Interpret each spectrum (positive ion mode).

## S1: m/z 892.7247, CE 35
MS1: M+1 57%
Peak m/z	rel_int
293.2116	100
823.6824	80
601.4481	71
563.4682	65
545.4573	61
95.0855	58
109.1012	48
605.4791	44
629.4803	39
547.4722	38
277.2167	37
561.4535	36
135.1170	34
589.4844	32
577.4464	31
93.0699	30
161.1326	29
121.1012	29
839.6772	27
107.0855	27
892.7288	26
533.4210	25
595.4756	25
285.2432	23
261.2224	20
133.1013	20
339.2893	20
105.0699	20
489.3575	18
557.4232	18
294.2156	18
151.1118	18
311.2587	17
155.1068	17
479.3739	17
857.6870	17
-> Ion formula probably C53H98NO9+. Another ion of the same compound would help confirm this. It comes off at 7.3 min.
Peak formulas, by exact mass: 892.7288: precursor; 857.6870: C53H93O8+ (H2O + NH3 lost); 839.6772: C53H91O7+ (2 H2O + NH3 lost); 605.4791: C37H65O6+; 589.4844: C37H65O5+; 577.4464: C35H61O6+; 563.4682: C35H63O5+; 561.4535: C35H61O5+; 547.4722: C35H63O4+; 545.4573: C35H61O4+; 533.4210: C33H57O5+; 489.3575: C30H49O5+; 479.3739: C29H51O5+; 339.2893: C21H39O3+; 311.2587: C19H35O3+; 293.2116: C18H29O3+; 285.2432: C17H33O3+; 277.2167: C18H29O2+; 261.2224: C18H29O+; 161.1326: C12H17+; 155.1068: C9H15O2+; 151.1118: C10H15O+; 133.1013: C10H13+; 109.1012: C8H13+; 107.0855: C8H11+; 105.0699: C8H9+; 95.0855: C7H11+; 93.0699: C7H9+

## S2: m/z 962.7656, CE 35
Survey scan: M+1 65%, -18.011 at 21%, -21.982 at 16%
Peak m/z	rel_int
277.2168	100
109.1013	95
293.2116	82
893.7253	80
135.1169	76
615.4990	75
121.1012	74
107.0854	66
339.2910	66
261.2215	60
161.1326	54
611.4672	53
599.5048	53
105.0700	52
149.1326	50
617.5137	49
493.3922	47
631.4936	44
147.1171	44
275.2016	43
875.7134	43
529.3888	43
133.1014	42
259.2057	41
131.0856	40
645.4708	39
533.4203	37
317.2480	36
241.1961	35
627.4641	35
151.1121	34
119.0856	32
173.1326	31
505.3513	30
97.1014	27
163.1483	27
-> Small ions: 173.1326 C13H17+, 163.1483 C12H19+, 161.1326 C12H17+, 151.1121 C10H15O+, 149.1326 C11H17+, 147.1171 C11H15+, 133.1014 C10H13+, 131.0856 C10H11+, 119.0856 C9H11+, 109.1013 C8H13+, 107.0854 C8H11+, 105.0700 C8H9+, 97.1014 C7H13+. It comes off at 7.4 min.

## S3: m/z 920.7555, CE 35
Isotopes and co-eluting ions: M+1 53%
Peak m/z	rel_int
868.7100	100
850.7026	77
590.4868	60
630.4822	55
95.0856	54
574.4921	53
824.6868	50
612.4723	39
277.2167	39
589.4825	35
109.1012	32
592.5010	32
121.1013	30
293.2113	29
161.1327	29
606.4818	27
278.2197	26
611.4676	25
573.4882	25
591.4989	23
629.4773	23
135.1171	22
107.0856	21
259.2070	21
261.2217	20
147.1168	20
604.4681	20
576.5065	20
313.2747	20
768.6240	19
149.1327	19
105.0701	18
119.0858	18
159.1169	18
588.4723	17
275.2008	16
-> Small ions: 161.1327 C12H17+, 159.1169 C12H15+, 149.1327 C11H17+, 147.1168 C11H15+, 119.0858 C9H11+, 109.1012 C8H13+, 107.0856 C8H11+, 105.0701 C8H9+, 95.0856 C7H11+. It comes off at 7.3 min.

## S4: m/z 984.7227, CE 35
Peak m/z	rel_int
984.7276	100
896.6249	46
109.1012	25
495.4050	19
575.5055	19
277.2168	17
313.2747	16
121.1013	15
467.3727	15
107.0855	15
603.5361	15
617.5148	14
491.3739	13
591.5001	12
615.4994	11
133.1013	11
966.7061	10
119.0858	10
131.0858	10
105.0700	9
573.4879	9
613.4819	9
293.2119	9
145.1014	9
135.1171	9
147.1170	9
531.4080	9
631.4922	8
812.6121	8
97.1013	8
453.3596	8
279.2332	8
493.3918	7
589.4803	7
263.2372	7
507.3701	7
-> Small ions: 147.1170 C11H15+, 145.1014 C11H13+, 133.1013 C10H13+, 131.0858 C10H11+, 119.0858 C9H11+, 109.1012 C8H13+, 107.0855 C8H11+, 105.0700 C8H9+, 97.1013 C7H13+. It comes off at 7.3 min.

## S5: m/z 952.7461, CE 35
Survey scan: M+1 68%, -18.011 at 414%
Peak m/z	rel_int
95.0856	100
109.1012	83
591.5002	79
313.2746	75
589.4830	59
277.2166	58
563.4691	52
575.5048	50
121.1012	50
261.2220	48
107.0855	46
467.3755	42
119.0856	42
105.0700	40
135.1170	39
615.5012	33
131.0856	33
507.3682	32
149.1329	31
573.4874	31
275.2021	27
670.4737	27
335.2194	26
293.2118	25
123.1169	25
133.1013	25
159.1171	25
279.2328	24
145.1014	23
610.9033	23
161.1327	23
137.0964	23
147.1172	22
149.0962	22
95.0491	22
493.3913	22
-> Small ions: 161.1327 C12H17+, 159.1171 C12H15+, 149.1329 C11H17+, 149.0962 C10H13O+, 147.1172 C11H15+, 145.1014 C11H13+, 137.0964 C9H13O+, 133.1013 C10H13+, 131.0856 C10H11+, 123.1169 C9H15+, 119.0856 C9H11+, 109.1012 C8H13+, 107.0855 C8H11+, 105.0700 C8H9+, 95.0856 C7H11+, 95.0491 C6H7O+. It comes off at 7.3 min.

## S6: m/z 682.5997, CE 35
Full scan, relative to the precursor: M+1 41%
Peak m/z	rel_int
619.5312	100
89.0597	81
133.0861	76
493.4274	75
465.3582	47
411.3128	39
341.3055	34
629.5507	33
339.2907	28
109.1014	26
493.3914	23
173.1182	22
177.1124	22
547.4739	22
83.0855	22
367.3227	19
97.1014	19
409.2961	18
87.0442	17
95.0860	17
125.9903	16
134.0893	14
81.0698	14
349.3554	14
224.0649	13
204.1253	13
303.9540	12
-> Ion formula probably C41H80NO6+. It comes off at 7.3 min.
Peak formulas, by exact mass: 629.5507: C41H73O4+ (2 H2O + NH3 lost); 619.5312: C39H71O5+ (C2H9NO lost); 493.4274: C31H57O4+; 367.3227: C26H41N+•; 341.3055: C21H41O3+; 339.2907: C21H39O3+; 173.1182: C9H17O3+; 109.1014: C8H13+; 97.1014: C7H13+; 95.0860: C7H11+; 87.0442: C4H7O2+; 83.0855: C6H11+; 81.0698: C6H9+

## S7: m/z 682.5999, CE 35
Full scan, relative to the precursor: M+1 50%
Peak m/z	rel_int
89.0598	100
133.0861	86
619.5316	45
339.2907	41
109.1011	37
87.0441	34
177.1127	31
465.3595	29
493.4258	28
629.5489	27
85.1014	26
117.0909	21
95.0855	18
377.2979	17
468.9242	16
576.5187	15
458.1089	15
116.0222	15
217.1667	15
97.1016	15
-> C41H80NO6+; most likely C41H76O6 as [M+NH4]+. No structure assigned. It comes off at 7.3 min.
Peak formulas, by exact mass: 629.5489: C41H73O4+ (2 H2O + NH3 lost); 619.5316: C39H71O5+ (C2H9NO lost); 576.5187: C33H70NO6+; 493.4258: C31H57O4+; 339.2907: C21H39O3+; 117.0909: C6H13O2+; 109.1011: C8H13+; 97.1016: C7H13+; 95.0855: C7H11+; 87.0441: C4H7O2+; 85.1014: C6H13+

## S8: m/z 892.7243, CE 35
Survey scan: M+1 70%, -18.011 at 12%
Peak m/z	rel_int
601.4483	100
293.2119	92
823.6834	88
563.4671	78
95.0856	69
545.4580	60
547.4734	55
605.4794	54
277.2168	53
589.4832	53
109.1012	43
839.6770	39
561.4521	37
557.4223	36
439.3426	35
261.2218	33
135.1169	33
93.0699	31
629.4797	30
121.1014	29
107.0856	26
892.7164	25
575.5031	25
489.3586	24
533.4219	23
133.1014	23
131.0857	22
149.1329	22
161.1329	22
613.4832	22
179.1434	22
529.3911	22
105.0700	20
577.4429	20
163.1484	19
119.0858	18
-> Small ions: 163.1484 C12H19+, 161.1329 C12H17+, 149.1329 C11H17+, 133.1014 C10H13+, 131.0857 C10H11+, 119.0858 C9H11+, 109.1012 C8H13+, 107.0856 C8H11+, 105.0700 C8H9+, 95.0856 C7H11+, 93.0699 C7H9+. It comes off at 7.4 min.

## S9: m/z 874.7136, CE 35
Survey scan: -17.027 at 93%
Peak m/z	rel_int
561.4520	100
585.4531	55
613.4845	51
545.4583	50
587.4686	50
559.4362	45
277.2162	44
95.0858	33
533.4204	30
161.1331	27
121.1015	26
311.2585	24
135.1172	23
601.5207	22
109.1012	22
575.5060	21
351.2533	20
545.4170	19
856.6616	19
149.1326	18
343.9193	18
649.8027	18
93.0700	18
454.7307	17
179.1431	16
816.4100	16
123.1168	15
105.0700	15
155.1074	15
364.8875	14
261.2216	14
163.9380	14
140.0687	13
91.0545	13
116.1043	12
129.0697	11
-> Ion formula probably C53H96NO8+. It comes off at 7.3 min.
Peak formulas, by exact mass: 613.4845: C39H65O5+; 601.5207: C39H69O4+; 587.4686: C37H63O5+; 585.4531: C37H61O5+; 575.5060: C37H67O4+; 561.4520: C35H61O5+; 559.4362: C35H59O5+; 545.4583: C35H61O4+; 533.4204: C33H57O5+; 351.2533: C21H35O4+; 311.2585: C19H35O3+; 277.2162: C18H29O2+; 261.2216: C18H29O+; 179.1431: C12H19O+; 161.1331: C12H17+; 155.1074: C9H15O2+; 149.1326: C11H17+; 129.0697: C10H9+; 123.1168: C9H15+; 109.1012: C8H13+; 105.0700: C8H9+; 95.0858: C7H11+; 93.0700: C7H9+; 91.0545: C7H7+

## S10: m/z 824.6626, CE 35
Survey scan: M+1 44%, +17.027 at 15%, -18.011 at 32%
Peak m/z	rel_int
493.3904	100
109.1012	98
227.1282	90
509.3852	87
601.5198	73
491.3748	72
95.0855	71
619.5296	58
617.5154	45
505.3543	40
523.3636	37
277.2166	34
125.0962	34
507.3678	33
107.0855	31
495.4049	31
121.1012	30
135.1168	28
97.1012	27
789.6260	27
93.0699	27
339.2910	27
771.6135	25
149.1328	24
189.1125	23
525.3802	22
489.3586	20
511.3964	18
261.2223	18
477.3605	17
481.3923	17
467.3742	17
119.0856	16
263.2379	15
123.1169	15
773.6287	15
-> Ion formula probably C48H90NO9+. It comes off at 7.3 min.
Peak formulas, by exact mass: 789.6260: C48H85O8+ (H2O + NH3 lost); 771.6135: C48H83O7+ (2 H2O + NH3 lost); 619.5296: C39H71O5+; 617.5154: C39H69O5+; 601.5198: C39H69O4+; 525.3802: C30H53O7+; 523.3636: C30H51O7+; 509.3852: C30H53O6+; 507.3678: C30H51O6+; 495.4049: C30H55O5+; 493.3904: C30H53O5+; 491.3748: C30H51O5+; 467.3742: C28H51O5+; 339.2910: C21H39O3+; 277.2166: C18H29O2+; 263.2379: C18H31O+; 261.2223: C18H29O+; 227.1282: C12H19O4+; 189.1125: C9H17O4+; 149.1328: C11H17+; 125.0962: C8H13O+; 123.1169: C9H15+; 119.0856: C9H11+; 109.1012: C8H13+; 107.0855: C8H11+; 97.1012: C7H13+; 95.0855: C7H11+; 93.0699: C7H9+

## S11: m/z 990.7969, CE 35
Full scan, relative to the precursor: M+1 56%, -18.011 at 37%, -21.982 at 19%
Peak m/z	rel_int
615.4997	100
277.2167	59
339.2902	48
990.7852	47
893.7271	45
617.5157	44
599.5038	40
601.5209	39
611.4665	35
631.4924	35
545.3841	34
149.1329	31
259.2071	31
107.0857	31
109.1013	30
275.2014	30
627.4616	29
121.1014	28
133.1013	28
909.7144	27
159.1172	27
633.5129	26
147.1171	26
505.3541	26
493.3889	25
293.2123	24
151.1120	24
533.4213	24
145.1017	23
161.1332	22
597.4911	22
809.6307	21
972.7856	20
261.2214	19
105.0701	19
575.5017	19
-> Precursor loses H2O to 972.7856. Small ions: 161.1332 C12H17+, 159.1172 C12H15+, 151.1120 C10H15O+, 149.1329 C11H17+, 147.1171 C11H15+, 145.1017 C11H13+, 133.1013 C10H13+, 109.1013 C8H13+, 107.0857 C8H11+, 105.0701 C8H9+. It comes off at 7.3 min.

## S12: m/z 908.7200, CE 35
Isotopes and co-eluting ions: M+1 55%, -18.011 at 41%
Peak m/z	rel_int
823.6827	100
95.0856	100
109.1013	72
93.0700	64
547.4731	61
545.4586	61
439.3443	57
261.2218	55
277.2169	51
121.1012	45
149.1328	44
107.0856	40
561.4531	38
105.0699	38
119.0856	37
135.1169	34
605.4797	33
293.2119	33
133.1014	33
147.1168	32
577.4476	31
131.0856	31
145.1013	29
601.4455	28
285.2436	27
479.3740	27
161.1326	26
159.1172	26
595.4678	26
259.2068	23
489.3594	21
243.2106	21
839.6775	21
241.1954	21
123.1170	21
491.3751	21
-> Small ions: 161.1326 C12H17+, 159.1172 C12H15+, 149.1328 C11H17+, 147.1168 C11H15+, 145.1013 C11H13+, 133.1014 C10H13+, 131.0856 C10H11+, 123.1170 C9H15+, 119.0856 C9H11+, 109.1013 C8H13+, 107.0856 C8H11+, 105.0699 C8H9+, 95.0856 C7H11+, 93.0700 C7H9+. It comes off at 7.3 min.

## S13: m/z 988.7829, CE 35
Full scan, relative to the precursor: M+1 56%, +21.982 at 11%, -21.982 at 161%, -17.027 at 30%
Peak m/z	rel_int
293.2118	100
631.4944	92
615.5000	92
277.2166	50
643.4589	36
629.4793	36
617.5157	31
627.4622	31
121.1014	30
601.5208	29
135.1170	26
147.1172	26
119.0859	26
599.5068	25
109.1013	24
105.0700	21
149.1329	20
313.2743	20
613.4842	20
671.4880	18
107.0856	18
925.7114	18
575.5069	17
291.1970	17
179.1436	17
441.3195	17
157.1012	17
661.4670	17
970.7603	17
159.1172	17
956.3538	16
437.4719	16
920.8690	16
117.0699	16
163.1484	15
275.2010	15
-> Ion formula probably C59H106NO10+. It comes off at 7.3 min.
Peak formulas, by exact mass: 925.7114: C57H97O9+ (C2H9NO lost); 671.4880: C41H67O7+; 661.4670: C39H65O8+; 643.4589: C39H63O7+; 631.4944: C39H67O6+; 629.4793: C39H65O6+; 627.4622: C39H63O6+; 617.5157: C39H69O5+; 615.5000: C39H67O5+; 613.4842: C39H65O5+; 601.5208: C39H69O4+; 575.5069: C40H65NO+•; 441.3195: C25H45O6+; 437.4719: C30H61O+; 313.2743: C19H37O3+; 293.2118: C18H29O3+; 277.2166: C18H29O2+; 275.2010: C18H27O2+; 179.1436: C12H19O+; 163.1484: C12H19+; 159.1172: C12H15+; 157.1012: C12H13+; 149.1329: C11H17+; 147.1172: C11H15+; 119.0859: C9H11+; 117.0699: C9H9+; 109.1013: C8H13+; 107.0856: C8H11+; 105.0700: C8H9+

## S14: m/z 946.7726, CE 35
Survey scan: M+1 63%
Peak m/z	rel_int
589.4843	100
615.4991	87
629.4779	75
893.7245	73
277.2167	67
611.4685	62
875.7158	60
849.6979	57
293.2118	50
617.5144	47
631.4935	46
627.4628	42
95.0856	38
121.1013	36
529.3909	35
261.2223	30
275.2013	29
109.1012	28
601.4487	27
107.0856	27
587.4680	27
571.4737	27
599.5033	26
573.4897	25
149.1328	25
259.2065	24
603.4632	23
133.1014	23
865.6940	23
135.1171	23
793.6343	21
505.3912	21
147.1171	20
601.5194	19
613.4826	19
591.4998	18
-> Ion formula probably C57H104NO9+. This scan alone may not settle the call. It comes off at 7.3 min.
Peak formulas, by exact mass: 893.7245: C57H97O7+ (2 H2O + NH3 lost); 875.7158: C57H95O6+ (H9NO3 lost); 865.6940: C55H93O7+ (C2H11NO2 lost); 849.6979: C55H93O6+ (C2H11NO3 lost); 631.4935: C39H67O6+; 629.4779: C39H65O6+; 617.5144: C39H69O5+; 615.4991: C39H67O5+; 613.4826: C39H65O5+; 603.4632: C37H63O6+; 601.5194: C39H69O4+; 601.4487: C37H61O6+; 599.5033: C39H67O4+; 591.4998: C37H67O5+; 589.4843: C37H65O5+; 587.4680: C37H63O5+; 573.4897: C37H65O4+; 571.4737: C37H63O4+; 529.3909: C33H53O5+; 293.2118: C18H29O3+; 277.2167: C18H29O2+; 275.2013: C18H27O2+; 261.2223: C18H29O+; 259.2065: C18H27O+; 149.1328: C11H17+; 147.1171: C11H15+; 133.1014: C10H13+; 109.1012: C8H13+; 107.0856: C8H11+; 95.0856: C7H11+

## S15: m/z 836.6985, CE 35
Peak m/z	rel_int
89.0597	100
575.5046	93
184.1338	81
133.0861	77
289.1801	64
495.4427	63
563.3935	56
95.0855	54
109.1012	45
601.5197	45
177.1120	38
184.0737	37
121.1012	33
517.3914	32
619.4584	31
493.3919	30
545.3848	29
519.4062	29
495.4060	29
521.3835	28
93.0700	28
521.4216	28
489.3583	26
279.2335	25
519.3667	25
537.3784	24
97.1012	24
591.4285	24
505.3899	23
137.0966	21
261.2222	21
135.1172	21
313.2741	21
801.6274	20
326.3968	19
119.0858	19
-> Small ions: 137.0966 C9H13O+, 133.0861 C6H13O3+, 119.0858 C9H11+, 109.1012 C8H13+, 97.1012 C7H13+, 95.0855 C7H11+, 93.0700 C7H9+, 89.0597 C4H9O2+. The spectrum may be mixed. It comes off at 7.3 min.

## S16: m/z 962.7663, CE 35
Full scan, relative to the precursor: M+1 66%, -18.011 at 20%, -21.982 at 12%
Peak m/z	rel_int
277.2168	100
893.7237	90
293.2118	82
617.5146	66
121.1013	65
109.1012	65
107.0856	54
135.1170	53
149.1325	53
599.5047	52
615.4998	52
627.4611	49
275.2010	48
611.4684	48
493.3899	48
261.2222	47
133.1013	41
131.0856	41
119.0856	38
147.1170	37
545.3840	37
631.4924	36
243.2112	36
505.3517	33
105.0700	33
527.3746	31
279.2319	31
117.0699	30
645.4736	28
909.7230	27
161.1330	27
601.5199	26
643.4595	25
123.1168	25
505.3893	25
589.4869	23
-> Small ions: 161.1330 C12H17+, 149.1325 C11H17+, 147.1170 C11H15+, 133.1013 C10H13+, 131.0856 C10H11+, 123.1168 C9H15+, 119.0856 C9H11+, 117.0699 C9H9+, 109.1012 C8H13+, 107.0856 C8H11+, 105.0700 C8H9+. It comes off at 7.3 min.

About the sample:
Sample origin: Homo sapiens
Mass spectrometer: Obitrap ID-X Tribrid
Time: 2-10 days (fresh, pre-placement)
Material: tibial bone
Clinical group: deceased body donor
Decomposition stage: Fresh
Method: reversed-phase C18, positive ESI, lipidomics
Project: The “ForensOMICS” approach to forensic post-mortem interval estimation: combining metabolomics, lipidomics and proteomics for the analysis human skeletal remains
